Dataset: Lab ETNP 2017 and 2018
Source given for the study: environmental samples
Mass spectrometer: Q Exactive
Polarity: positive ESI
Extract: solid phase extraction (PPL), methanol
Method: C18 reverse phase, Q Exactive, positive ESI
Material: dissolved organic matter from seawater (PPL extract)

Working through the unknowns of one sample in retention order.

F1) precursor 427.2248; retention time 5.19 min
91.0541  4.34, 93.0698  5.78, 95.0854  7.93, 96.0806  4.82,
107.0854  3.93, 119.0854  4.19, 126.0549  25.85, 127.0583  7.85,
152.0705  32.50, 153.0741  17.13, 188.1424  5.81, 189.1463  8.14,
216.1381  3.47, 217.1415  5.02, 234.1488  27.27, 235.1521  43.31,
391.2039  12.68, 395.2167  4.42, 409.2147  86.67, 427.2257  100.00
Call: Losses from the precursor: H2O to 409.2147, 2 H2O to 391.2039. Low-mass fragments fit 152.0705 C8H10NO2+, 126.0549 C6H8NO2+, 96.0806 C6H10N+, 95.0854 C7H11+, 93.0698 C7H9+, 91.0541 C7H7+. No confident formula. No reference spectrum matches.

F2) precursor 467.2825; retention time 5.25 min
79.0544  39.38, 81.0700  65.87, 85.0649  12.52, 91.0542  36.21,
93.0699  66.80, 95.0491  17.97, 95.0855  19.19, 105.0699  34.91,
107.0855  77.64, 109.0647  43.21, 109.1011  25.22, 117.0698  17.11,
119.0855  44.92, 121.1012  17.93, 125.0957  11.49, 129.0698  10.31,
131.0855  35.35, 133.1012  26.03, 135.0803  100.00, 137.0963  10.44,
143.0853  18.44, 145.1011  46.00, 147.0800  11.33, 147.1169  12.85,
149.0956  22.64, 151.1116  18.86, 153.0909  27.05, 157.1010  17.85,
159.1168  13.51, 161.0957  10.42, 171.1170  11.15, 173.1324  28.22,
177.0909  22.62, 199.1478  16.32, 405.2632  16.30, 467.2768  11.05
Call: Formula candidates: C26H43O5S+ 0.50. Assuming C26H43O5S+: peaks explained: 405.2632 C24H37O5+, 199.1478 C15H19+, 177.0909 C11H13O2+, 173.1324 C13H17+, 171.1170 C13H15+, 161.0957 C11H13O+, 157.1010 C12H13+, 153.0909 C9H13O2+, 151.1116 C10H15O+, 149.0956 C10H13O+, 147.1169 C11H15+, 147.0800 C10H11O+, 143.0853 C11H11+, 137.0963 C9H13O+, 135.0803 C9H11O+, 131.0855 C10H11+, 129.0698 C10H9+, 125.0957 C8H13O+, 119.0855 C9H11+, 117.0698 C9H9+, 109.1011 C8H13+, 109.0647 C7H9O+, 107.0855 C8H11+, 105.0699 C8H9+, 95.0855 C7H11+, 95.0491 C6H7O+, 93.0699 C7H9+, 91.0542 C7H7+, 85.0649 C5H9O+, 81.0700 C6H9+, 79.0544 C6H7+. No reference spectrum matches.

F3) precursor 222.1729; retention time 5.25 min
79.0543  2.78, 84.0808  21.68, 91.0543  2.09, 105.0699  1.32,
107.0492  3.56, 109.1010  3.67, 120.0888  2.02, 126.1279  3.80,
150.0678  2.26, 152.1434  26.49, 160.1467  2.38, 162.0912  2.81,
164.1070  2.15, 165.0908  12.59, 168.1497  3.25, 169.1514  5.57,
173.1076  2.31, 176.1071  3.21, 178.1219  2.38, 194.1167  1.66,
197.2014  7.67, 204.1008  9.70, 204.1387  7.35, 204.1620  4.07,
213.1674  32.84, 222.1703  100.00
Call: Losses from the precursor: H2O to 204.1620. Low-mass fragments fit 168.1497 C9H18N3+, 164.1070 C10H14NO+, 152.1434 C10H18N+. No confident formula. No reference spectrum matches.

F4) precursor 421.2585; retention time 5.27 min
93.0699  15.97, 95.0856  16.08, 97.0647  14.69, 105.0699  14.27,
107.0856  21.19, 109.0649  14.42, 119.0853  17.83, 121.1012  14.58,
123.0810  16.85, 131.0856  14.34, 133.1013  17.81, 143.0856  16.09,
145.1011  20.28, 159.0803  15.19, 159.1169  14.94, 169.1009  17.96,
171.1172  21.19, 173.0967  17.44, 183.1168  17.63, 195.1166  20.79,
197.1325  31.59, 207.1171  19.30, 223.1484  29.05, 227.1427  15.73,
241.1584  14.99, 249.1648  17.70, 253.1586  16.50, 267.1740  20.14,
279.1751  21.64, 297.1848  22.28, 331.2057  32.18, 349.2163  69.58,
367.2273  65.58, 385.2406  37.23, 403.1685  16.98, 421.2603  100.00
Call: C24H37O6+; most likely C24H36O6 as [M+H]+. No structure assigned. Likely class: Steroids and steroid derivatives.
Peak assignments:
m/z 421.2603 precursor
m/z 367.2273 C24H31O3+
m/z 349.2163 C24H29O2+
m/z 331.2057 C24H27O+
m/z 241.1584 C17H21O+
m/z 227.1427 C16H19O+
m/z 223.1484 C17H19+
m/z 207.1171 C16H15+
m/z 197.1325 C15H17+
m/z 195.1166 C15H15+
m/z 183.1168 C14H15+
m/z 173.0967 C12H13O+
m/z 171.1172 C13H15+
m/z 169.1009 C13H13+
m/z 159.0803 C11H11O+
m/z 143.0856 C11H11+
m/z 131.0856 C10H11+
m/z 123.0810 C8H11O+
m/z 119.0853 C9H11+
m/z 109.0649 C7H9O+
m/z 107.0856 C8H11+
m/z 105.0699 C8H9+
m/z 97.0647 C6H9O+
m/z 95.0856 C7H11+
m/z 93.0699 C7H9+

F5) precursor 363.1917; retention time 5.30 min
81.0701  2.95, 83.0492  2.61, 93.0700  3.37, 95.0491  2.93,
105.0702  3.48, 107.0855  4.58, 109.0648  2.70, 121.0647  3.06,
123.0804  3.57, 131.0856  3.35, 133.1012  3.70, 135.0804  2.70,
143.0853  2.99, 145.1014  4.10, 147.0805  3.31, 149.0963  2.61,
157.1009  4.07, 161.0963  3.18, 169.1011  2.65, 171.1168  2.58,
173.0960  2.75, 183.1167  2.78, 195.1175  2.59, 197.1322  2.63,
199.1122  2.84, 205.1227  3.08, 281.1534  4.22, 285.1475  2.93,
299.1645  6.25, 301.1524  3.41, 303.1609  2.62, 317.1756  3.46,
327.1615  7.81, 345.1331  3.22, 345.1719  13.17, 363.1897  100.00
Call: Low-mass fragments fit 171.1168 C13H15+, 169.1011 C13H13+, 157.1009 C12H13+, 149.0963 C10H13O+, 143.0853 C11H11+, 135.0804 C9H11O+, 131.0856 C10H11+, 123.0804 C8H11O+, 121.0647 C8H9O+, 109.0648 C7H9O+, 107.0855 C8H11+, 105.0702 C8H9+, 95.0491 C6H7O+, 93.0700 C7H9+, 83.0492 C5H7O+, 81.0701 C6H9+. No confident formula. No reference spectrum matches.

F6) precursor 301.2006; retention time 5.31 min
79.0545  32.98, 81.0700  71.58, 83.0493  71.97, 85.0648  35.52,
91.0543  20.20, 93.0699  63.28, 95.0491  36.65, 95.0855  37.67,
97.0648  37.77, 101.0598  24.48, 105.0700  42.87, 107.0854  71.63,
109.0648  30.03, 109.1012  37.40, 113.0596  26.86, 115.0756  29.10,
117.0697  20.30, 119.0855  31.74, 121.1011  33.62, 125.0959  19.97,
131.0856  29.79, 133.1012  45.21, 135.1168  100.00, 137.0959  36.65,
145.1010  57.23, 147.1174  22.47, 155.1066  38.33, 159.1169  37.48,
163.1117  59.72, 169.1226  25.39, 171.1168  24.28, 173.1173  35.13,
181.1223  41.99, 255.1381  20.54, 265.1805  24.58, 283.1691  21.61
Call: Tentative composition C16H29O5+.
Peak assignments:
m/z 265.1805 C16H25O3+
m/z 181.1223 C11H17O2+
m/z 173.1173 C9H17O3+
m/z 171.1168 C13H15+
m/z 169.1226 C10H17O2+
m/z 163.1117 C11H15O+
m/z 155.1066 C9H15O2+
m/z 147.1174 C11H15+
m/z 137.0959 C9H13O+
m/z 135.1168 C10H15+
m/z 131.0856 C10H11+
m/z 125.0959 C8H13O+
m/z 119.0855 C9H11+
m/z 117.0697 C9H9+
m/z 115.0756 C6H11O2+
m/z 113.0596 C6H9O2+
m/z 109.1012 C8H13+
m/z 109.0648 C7H9O+
m/z 107.0854 C8H11+
m/z 105.0700 C8H9+
m/z 101.0598 C5H9O2+
m/z 97.0648 C6H9O+
m/z 95.0855 C7H11+
m/z 95.0491 C6H7O+
m/z 93.0699 C7H9+
m/z 91.0543 C7H7+
m/z 85.0648 C5H9O+
m/z 83.0493 C5H7O+
m/z 81.0700 C6H9+
m/z 79.0545 C6H7+

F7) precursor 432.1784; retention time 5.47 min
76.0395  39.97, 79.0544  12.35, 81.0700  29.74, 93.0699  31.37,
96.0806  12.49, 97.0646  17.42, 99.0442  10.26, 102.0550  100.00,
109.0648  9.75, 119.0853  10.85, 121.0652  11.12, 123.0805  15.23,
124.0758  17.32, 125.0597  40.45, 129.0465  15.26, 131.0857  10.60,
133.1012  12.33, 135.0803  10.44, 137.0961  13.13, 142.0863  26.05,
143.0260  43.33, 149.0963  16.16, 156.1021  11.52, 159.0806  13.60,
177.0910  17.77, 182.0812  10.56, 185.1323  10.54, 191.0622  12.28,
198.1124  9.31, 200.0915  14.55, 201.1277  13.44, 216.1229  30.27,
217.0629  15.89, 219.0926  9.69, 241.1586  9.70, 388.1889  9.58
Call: Formula candidates: C19H31NO8P+ 0.83. Assuming C19H31NO8P+: main product ions: 388.1889 C18H31NO6P+, 241.1586 C17H21O+, 217.0629 C9H14O4P+, 216.1229 C10H18NO4+, 201.1277 C14H17O+, 200.0915 C9H14NO4+, 198.1124 C10H16NO3+, 185.1323 C14H17+, 182.0812 C9H12NO3+, 177.0910 C11H13O2+, 159.0806 C11H11O+, 156.1021 C8H14NO2+, 149.0963 C10H13O+, 142.0863 C7H12NO2+, 137.0961 C9H13O+, 135.0803 C9H11O+, 131.0857 C10H11+, 125.0597 C7H9O2+, 124.0758 C7H10NO+, 123.0805 C8H11O+, 121.0652 C8H9O+, 119.0853 C9H11+, 109.0648 C7H9O+, 102.0550 C4H8NO2+, 99.0442 C5H7O2+, 97.0646 C6H9O+, 96.0806 C6H10N+, 93.0699 C7H9+, 81.0700 C6H9+, 79.0544 C6H7+, 76.0395 C2H6NO2+. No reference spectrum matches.

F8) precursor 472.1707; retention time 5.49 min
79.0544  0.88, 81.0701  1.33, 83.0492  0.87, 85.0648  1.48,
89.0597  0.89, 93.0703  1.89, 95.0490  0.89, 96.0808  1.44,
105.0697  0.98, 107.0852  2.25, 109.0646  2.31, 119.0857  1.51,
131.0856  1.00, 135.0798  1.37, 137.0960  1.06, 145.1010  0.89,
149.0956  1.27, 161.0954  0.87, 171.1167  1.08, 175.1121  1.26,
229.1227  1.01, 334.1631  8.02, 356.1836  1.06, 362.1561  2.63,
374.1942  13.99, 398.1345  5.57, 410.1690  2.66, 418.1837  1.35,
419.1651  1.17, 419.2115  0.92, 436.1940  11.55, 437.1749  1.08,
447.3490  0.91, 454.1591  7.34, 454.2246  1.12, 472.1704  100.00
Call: Tentative composition C26H31ClNO3S+.
Structure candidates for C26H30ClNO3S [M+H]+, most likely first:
4% CC12CCC3C(CC(O)C4(O)c5sc(-c6cccc(Cl)c6)nc5CCC34C)C1CCC2=O
4% CC12CCC3C(CC(O)C4(O)c5sc(-c6ccccc6Cl)nc5CCC34C)C1CCC2=O
4% CC12CCC3C(CC(O)C4(O)c5sc(-c6ccc(Cl)cc6)nc5CCC34C)C1CCC2=O
88% other
Peak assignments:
m/z 472.1704 precursor
m/z 454.1591 C26H29ClNO2S+
m/z 436.1940 C26H30NO3S+
m/z 418.1837 C26H28NO2S+
m/z 410.1690 C25H29ClNS+
m/z 398.1345 C23H25ClNOS+
m/z 374.1942 C25H28NS+
m/z 334.1631 C22H24NS+
m/z 229.1227 C15H17O2+
m/z 175.1121 C12H15O+
m/z 171.1167 C13H15+
m/z 161.0954 C11H13O+
m/z 149.0956 C10H13O+
m/z 137.0960 C9H13O+
m/z 135.0798 C9H11O+
m/z 131.0856 C10H11+
m/z 119.0857 C9H11+
m/z 109.0646 C7H9O+
m/z 107.0852 C8H11+
m/z 105.0697 C8H9+
m/z 96.0808 C6H10N+
m/z 95.0490 C6H7O+
m/z 93.0703 C7H9+
m/z 85.0648 C5H9O+
m/z 83.0492 C5H7O+
m/z 81.0701 C6H9+
m/z 79.0544 C6H7+

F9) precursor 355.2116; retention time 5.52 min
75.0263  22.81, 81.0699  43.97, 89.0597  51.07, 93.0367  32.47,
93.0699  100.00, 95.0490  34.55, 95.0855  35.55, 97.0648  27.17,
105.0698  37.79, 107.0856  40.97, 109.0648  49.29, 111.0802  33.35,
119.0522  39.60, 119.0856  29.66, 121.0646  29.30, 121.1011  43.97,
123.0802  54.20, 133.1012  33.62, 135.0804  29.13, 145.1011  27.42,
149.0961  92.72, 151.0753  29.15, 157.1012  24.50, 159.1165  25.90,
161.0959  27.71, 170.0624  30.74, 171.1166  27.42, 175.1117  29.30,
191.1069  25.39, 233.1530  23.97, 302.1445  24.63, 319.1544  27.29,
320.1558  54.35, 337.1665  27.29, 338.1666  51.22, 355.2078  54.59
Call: Low-mass fragments fit 149.0961 C10H13O+, 135.0804 C9H11O+, 123.0802 C8H11O+, 121.0646 C8H9O+, 119.0856 C9H11+, 111.0802 C7H11O+, 109.0648 C7H9O+, 107.0856 C8H11+, 105.0698 C8H9+, 97.0648 C6H9O+, 95.0855 C7H11+, 95.0490 C6H7O+, 93.0699 C7H9+, 89.0597 C4H9O2+, 81.0699 C6H9+. No confident formula. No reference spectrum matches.

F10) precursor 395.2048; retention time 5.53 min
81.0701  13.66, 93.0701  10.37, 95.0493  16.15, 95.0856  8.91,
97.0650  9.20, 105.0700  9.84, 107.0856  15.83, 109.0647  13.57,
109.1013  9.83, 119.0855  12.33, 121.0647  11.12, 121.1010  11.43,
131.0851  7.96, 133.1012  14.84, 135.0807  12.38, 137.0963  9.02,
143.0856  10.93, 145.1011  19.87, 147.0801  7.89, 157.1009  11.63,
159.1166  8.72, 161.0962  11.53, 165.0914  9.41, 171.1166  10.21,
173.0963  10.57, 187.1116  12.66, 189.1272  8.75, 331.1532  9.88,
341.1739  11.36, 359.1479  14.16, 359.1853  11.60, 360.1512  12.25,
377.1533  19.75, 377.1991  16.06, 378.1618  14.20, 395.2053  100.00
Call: Losses from the precursor: 3 H2O to 341.1739. Low-mass fragments fit 171.1166 C13H15+, 165.0914 C10H13O2+, 157.1009 C12H13+, 143.0856 C11H11+, 137.0963 C9H13O+, 135.0807 C9H11O+, 131.0851 C10H11+, 121.0647 C8H9O+, 119.0855 C9H11+, 109.1013 C8H13+, 109.0647 C7H9O+, 107.0856 C8H11+, 105.0700 C8H9+, 97.0650 C6H9O+, 95.0856 C7H11+, 95.0493 C6H7O+, 93.0701 C7H9+, 81.0701 C6H9+. No confident formula. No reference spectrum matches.

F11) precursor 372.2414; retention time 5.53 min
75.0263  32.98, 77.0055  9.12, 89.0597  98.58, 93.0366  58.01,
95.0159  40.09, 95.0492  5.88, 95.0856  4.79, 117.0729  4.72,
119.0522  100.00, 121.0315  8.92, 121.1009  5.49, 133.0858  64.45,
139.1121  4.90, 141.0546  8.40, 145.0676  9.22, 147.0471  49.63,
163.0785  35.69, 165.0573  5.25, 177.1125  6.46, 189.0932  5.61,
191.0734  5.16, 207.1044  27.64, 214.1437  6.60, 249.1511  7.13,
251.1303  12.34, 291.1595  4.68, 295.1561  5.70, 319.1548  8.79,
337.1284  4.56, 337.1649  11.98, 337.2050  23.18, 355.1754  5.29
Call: Losses from the precursor: H2O + NH3 to 337.2050. Low-mass fragments fit 141.0546 C7H9O3+, 95.0492 C6H7O+, 89.0597 C4H9O2+. No confident formula. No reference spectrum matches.

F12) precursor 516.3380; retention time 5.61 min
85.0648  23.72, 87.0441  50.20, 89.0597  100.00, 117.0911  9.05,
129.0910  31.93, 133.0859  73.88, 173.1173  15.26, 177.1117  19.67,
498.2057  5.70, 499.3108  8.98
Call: [M+NH4]+ of C23H46O11; best candidate, uncertain: C=CCOCCOCCOCCOCCOCCOCCOCCOCCOCCOCCO. Likely class: Organooxygen compounds.
Structure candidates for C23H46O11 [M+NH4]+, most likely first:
61% C=CCOCCOCCOCCOCCOCCOCCOCCOCCOCCOCCO
39% other
Peak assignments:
m/z 499.3108 C23H47O11+
m/z 177.1117 C8H17O4+
m/z 173.1173 C9H17O3+
m/z 129.0910 C7H13O2+
m/z 117.0911 C6H13O2+
m/z 89.0597 C4H9O2+
m/z 87.0441 C4H7O2+
m/z 85.0648 C5H9O+

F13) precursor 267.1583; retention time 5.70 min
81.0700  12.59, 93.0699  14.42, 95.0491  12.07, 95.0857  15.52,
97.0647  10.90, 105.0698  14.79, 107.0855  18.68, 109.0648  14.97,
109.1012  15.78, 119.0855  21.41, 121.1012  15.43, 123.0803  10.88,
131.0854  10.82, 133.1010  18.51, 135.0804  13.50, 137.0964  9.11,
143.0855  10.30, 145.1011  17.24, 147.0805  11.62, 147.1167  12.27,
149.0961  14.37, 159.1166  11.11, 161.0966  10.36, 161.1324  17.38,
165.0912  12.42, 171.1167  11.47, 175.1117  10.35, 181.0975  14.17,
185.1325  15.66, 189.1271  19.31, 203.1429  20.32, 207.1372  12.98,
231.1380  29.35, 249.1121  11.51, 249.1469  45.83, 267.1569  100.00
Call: Losses from the precursor: H2O to 249.1469, 2 H2O to 231.1380, C2H4O2 to 207.1372, CH2O2 + H2O to 203.1429. Low-mass fragments fit 161.1324 C12H17+, 149.0961 C10H13O+, 147.1167 C11H15+, 137.0964 C9H13O+, 135.0804 C9H11O+, 131.0854 C10H11+, 123.0803 C8H11O+, 119.0855 C9H11+, 109.1012 C8H13+, 109.0648 C7H9O+, 107.0855 C8H11+, 105.0698 C8H9+, 97.0647 C6H9O+, 95.0857 C7H11+, 95.0491 C6H7O+, 93.0699 C7H9+, 81.0700 C6H9+. No confident formula. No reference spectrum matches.

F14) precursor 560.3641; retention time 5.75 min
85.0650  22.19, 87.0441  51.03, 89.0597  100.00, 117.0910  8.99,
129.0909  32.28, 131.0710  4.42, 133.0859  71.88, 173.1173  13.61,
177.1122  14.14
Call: [M+NH4]+ of C25H50O12; best candidate, uncertain: C=CCOCCOCCOCCOCCOCCOCCOCCOCCOCCOCCOCCO. Likely class: Organooxygen compounds.
Structure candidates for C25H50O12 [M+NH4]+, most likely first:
62% C=CCOCCOCCOCCOCCOCCOCCOCCOCCOCCOCCOCCO
38% other
Peak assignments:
m/z 177.1122 C8H17O4+
m/z 173.1173 C9H17O3+
m/z 131.0710 C6H11O3+
m/z 129.0909 C7H13O2+
m/z 117.0910 C6H13O2+
m/z 89.0597 C4H9O2+
m/z 87.0441 C4H7O2+
m/z 85.0650 C5H9O+

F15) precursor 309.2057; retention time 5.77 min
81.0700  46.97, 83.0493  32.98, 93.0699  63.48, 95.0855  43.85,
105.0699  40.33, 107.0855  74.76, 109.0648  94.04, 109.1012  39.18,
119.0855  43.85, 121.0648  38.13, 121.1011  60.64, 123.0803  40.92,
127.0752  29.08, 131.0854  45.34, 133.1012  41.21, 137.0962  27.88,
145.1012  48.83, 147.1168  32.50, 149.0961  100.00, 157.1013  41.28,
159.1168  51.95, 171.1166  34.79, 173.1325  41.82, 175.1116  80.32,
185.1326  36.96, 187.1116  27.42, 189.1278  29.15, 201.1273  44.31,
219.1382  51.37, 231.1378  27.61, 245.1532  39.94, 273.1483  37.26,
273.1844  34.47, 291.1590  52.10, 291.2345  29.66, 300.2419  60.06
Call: Tentative composition C18H29O4+.
Peak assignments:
m/z 273.1844 C18H25O2+
m/z 245.1532 C16H21O2+
m/z 231.1378 C15H19O2+
m/z 219.1382 C14H19O2+
m/z 189.1278 C13H17O+
m/z 175.1116 C12H15O+
m/z 173.1325 C13H17+
m/z 157.1013 C12H13+
m/z 149.0961 C10H13O+
m/z 147.1168 C11H15+
m/z 137.0962 C9H13O+
m/z 131.0854 C10H11+
m/z 127.0752 C7H11O2+
m/z 123.0803 C8H11O+
m/z 121.0648 C8H9O+
m/z 119.0855 C9H11+
m/z 109.1012 C8H13+
m/z 109.0648 C7H9O+
m/z 107.0855 C8H11+
m/z 105.0699 C8H9+
m/z 95.0855 C7H11+
m/z 93.0699 C7H9+
m/z 83.0493 C5H7O+
m/z 81.0700 C6H9+
